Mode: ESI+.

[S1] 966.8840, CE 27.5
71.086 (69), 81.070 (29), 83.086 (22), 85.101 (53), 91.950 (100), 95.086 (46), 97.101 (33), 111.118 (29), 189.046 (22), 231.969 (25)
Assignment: Low-mass fragments fit 111.118 C8H15+, 97.101 C7H13+, 95.086 C7H11+, 85.101 C6H13+, 83.086 C6H11+, 81.070 C6H9+, 71.086 C5H11+. Retention time: 21.8 min.

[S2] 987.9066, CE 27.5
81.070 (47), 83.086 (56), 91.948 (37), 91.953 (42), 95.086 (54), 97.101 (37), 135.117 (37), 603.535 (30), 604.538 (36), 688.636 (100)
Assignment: Best ion formula, uncertain: C63H120NO6+. Likely class: Glycerolipids. What was isolated is the M+1 isotope of that ion. Estimated probability 0.88. Retention time: 21.8 min.

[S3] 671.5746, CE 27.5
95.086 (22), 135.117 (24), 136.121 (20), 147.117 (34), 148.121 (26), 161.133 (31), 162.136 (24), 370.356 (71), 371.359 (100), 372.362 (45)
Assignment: The ion is C45H76NaO2+. Likely class: Steroids and steroid derivatives. This ion alone may not settle the call. Estimated probability 0.98. The spectrum may be mixed. Retention time: 21.9 min.
Fragment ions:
95.086: C7H11+
135.117: C10H15+
147.117: C11H15+
161.133: C12H17+

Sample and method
Instrument: Thermo Q Exactive Orbitrap
Run type: pooled QC
Sample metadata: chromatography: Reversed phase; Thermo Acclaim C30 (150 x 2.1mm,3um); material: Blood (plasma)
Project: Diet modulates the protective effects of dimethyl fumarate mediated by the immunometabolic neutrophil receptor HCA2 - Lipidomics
